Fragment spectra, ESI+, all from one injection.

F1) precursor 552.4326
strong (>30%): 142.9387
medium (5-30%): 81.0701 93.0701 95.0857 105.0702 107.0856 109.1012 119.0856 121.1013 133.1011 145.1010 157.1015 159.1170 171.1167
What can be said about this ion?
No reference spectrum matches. No formula scored well. Low-mass fragments fit 171.1167 C13H15+, 159.1170 C12H15+, 157.1015 C12H13+, 145.1010 C11H13+, 119.0856 C9H11+, 109.1012 C8H13+, 107.0856 C8H11+, 105.0702 C8H9+, 95.0857 C7H11+, 93.0701 C7H9+, 81.0701 C6H9+. Elutes at 7.2 min.

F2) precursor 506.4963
strong (>30%): 264.2685 [C18H34N+]
medium (5-30%): 252.2688 [C17H34N+] 265.2718 282.2786 [C18H36NO+]
weak (<5%): 81.0701 82.0652 250.2535 506.4936 [precursor]
What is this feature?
Tentatively the lipid Cer 33:1;O2 (C33H65NO3, [M+H-H2O]+). Elutes at 7.2 min.

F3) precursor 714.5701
strong (>30%): 339.2685 [C24H35O+] 414.3005 [C26H40NO3+]
medium (5-30%): 59.0497 [C3H7O+] 76.0396 [C2H6NO2+] 121.1012 135.1169 [C10H15+] 147.1167 [C11H15+] 158.0813 [C7H12NO3+] 161.1328 [C12H17+] 201.1633 [C15H21+] 211.1486 [C16H19+] 215.1800 [C16H23+] 229.1595 [C16H21O+] 321.2585 [C24H33+]
Best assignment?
Likely formula C44H75NO6 ([M+H]+, ion C44H76NO6+). Likely class: Steroids and steroid derivatives. Elutes at 7.2 min.
Chance of each structure for C44H75NO6 [M+H]+: CCCCCCCCC=CCCCCCCCC(=O)OC1CCC2(C)C(CCC3C2CC(O)C2(C)C(C(C)CCC(=O)NCC(=O)O)CCC32)C1 (in silico) (0.12); CCCCCCCCC=CCCCCCCCC(=O)OC1CC2CC(O)CCC2(C)C2CCC3(C)C(C(C)CCC(=O)NCC(=O)O)CCC3C12 (in silico) (0.04); other (0.84)

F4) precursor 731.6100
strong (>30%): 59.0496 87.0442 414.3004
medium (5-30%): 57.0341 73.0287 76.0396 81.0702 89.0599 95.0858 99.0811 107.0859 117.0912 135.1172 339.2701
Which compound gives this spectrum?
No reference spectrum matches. No formula scored well. Low-mass fragments fit 135.1172 C10H15+, 117.0912 C6H13O2+, 107.0859 C8H11+, 99.0811 C6H11O+, 95.0858 C7H11+, 89.0599 C4H9O2+, 87.0442 C4H7O2+, 81.0702 C6H9+, 76.0396 C2H6NO2+, 73.0287 C3H5O2+, 59.0496 C3H7O+, 57.0341 C3H5O+. Elutes at 7.3 min.

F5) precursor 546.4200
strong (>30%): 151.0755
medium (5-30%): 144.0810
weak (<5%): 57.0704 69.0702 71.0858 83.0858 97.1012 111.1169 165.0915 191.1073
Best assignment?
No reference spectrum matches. Candidate ion formulas, none certain: C30H60NO5S+ 0.16. Low-mass fragments fit 144.0810 C10H10N+. Elutes at 7.3 min.

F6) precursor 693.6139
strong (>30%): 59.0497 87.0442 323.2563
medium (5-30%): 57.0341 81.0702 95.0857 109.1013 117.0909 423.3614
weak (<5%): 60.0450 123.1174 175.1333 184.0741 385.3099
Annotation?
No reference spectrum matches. No formula scored well. Low-mass fragments fit 109.1013 C8H13+, 95.0857 C7H11+, 87.0442 C4H7O2+, 81.0702 C6H9+, 59.0497 C3H7O+, 57.0341 C3H5O+. Elutes at 7.4 min.

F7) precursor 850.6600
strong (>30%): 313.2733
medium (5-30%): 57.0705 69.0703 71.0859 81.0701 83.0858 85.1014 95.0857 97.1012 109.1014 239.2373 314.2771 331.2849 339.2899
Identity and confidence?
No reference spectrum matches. No formula scored well. Low-mass fragments fit 109.1014 C8H13+, 97.1012 C7H13+, 95.0857 C7H11+, 85.1014 C6H13+, 83.0858 C6H11+, 81.0701 C6H9+, 71.0859 C5H11+, 69.0703 C5H9+, 57.0705 C4H9+. Elutes at 7.4 min.

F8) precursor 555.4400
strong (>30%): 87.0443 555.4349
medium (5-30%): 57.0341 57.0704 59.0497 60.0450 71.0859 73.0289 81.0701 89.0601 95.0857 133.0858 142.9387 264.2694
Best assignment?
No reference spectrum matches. No formula scored well. Low-mass fragments fit 95.0857 C7H11+, 89.0601 C4H9O2+, 87.0443 C4H7O2+, 81.0701 C6H9+, 73.0289 C3H5O2+, 71.0859 C5H11+, 60.0450 C2H6NO+, 59.0497 C3H7O+, 57.0704 C4H9+, 57.0341 C3H5O+. Commonly read as 89.0601 (polyethylene glycol unit), though other structures fit. Elutes at 7.4 min.

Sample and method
Species: Homo sapiens
MS platform: Q Exactive
Sample metadata: method: C18 positive ESI, Q Exactive; material: feces; clinical group: healthy; extract: ethanol-water (9:1)
Project: Amerindians UrbanizationGradient
Tags: feces, urine, skin, urban
Repository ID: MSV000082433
